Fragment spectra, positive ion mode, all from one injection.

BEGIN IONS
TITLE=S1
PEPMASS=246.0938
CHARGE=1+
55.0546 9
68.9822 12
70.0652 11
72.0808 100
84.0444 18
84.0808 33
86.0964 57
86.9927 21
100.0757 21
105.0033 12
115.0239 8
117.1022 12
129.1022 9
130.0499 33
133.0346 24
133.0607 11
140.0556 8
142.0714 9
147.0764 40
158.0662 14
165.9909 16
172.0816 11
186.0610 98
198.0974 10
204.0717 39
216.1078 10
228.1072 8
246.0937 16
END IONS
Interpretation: Low-mass fragments fit 100.0757 C5H10NO+, 86.0964 C5H12N+, 84.0808 C5H10N+, 84.0444 C4H6NO+, 72.0808 C4H10N+, 70.0652 C4H8N+, 55.0546 C4H7+. Possible markers: 86.0964 (leucine or isoleucine immonium), 84.0808 (lysine or pipecolate immonium), 84.0444 (glutamate or glutamine fragment). tR 20 s.

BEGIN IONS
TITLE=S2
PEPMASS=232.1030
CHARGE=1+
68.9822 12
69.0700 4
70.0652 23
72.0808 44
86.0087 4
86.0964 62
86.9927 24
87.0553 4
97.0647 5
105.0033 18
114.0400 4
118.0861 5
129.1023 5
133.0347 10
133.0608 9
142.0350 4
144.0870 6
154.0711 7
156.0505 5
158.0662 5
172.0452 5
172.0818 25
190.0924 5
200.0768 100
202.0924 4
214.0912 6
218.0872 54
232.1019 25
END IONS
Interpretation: Precursor loses CH4O to 200.0768, C2H4O2 to 172.0818. tR 20 s.

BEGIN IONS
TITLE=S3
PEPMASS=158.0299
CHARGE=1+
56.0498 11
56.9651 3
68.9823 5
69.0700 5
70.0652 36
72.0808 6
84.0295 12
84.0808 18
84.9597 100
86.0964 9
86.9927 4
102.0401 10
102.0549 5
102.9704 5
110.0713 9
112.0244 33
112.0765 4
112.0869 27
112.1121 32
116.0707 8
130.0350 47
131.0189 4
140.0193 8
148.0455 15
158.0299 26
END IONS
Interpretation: Precursor loses CO to 130.0350, CH2O2 to 112.0244, C2H2O3 to 84.0295. tR 20 s.

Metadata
Species: Mus musculus
MS platform: Q Exactive
Run details: treatment: uninfected control; method: C8 reverse phase, positive mode, Q Exactive ddMS2; time: 12 days post infection; material: small intestine contents
Study: Mice GIMap Small-Intestine Positive
